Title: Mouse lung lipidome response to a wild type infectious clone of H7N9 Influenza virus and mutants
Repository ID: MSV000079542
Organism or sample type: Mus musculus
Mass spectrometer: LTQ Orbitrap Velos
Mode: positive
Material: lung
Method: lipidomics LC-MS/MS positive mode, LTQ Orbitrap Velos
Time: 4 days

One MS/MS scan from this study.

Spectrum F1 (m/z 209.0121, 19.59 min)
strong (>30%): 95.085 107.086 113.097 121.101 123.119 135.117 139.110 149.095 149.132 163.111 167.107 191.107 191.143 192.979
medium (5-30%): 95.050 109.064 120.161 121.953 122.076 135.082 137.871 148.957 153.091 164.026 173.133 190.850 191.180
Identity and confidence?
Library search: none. No formula scored well.
